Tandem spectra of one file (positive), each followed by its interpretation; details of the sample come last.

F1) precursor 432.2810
{89.0599, 5%} C4H9O2+; {133.0861, 100%} C6H13O3+; {134.0905, 11%}; {175.0989, 9%}; {177.1115, 51%} C8H17O4+; {178.1183, 6%}; {221.1370, 9%} C10H21O5+; {227.1002, 12%}; {239.1505, 5%} C10H23O6+; {265.1662, 8%}; {283.1757, 7%} C12H27O7+; {415.2515, 18%} C18H39O10+; {416.2623, 6%}
ID: Likely Nonaethylene glycol, OCCOCCOCCOCCOCCOCCOCCOCCOCCO (C18H38O10, [M+NH4]+). Class: Organooxygen compounds. It comes off at 3.8 min.
Possible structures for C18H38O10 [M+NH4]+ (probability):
- Nonaethylene glycol, OCCOCCOCCOCCOCCOCCOCCOCCOCCO (0.90)
- something else (0.10)

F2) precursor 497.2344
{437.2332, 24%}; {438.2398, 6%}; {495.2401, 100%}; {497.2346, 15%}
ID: Ion formula probably C20H42KO11+. Another ion of the same compound would help confirm this. Some main peaks are unassigned, so the spectrum may be mixed. It comes off at 3.9 min.

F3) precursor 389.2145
{149.0232, 2%} C8H5O3+; {185.0889, 2%}; {347.1678, 20%} C14H28NaO8+; {348.1729, 4%}; {389.2133, 100%} C17H34NaO8+ (precursor)
ID: Likely formula C17H34O8 ([M+Na]+, ion C17H34NaO8+). This scan alone may not settle the call. It comes off at 4.4 min.
Possible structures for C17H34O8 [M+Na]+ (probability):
- CCCCOCCOCCOCCOCCOCCOCCC(=O)O (0.19)
- CC(O)COC(C)COC(C)COC(C)COC(C)COCC(=O)O (in silico) (0.05)
- something else (0.76)

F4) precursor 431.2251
{371.1983, 4%} C13H28N6NaO5+; {389.1785, 12%} C12H26N6NaO7+; {431.2249, 100%} C15H32N6NaO7+ (precursor)
ID: Ion formula probably C15H32N6NaO7+. Another ion of the same compound would help confirm this. It comes off at 5.0 min.

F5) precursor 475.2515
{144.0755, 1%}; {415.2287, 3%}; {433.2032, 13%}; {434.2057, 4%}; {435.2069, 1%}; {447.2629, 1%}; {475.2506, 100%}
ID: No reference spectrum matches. Formula: undetermined. Neutral losses: C3H6 to 433.2032, C2H4O2 to 415.2287. It comes off at 5.1 min.

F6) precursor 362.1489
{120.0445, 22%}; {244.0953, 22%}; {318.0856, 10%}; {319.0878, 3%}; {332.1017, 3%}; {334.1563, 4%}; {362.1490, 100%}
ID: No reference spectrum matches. Candidate ion formulas, none certain: C21H20N3O3+ (90% of fragment height). Neutral losses: CO to 334.1563. It comes off at 7.8 min.

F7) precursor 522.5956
{270.3138, 5%} C18H40N+; {298.3455, 5%} C20H44N+; {520.5786, 8%}; {522.5949, 100%} C36H76N+ (precursor)
ID: Composition C36H76N+; not identified further. Class: Organonitrogen compounds. It comes off at 12.2 min.

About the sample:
Source given for the study: Homo sapiens
Acquired on: maXis
Material: child mattress dust
Health: no asthma
Data set: Mattress Dust
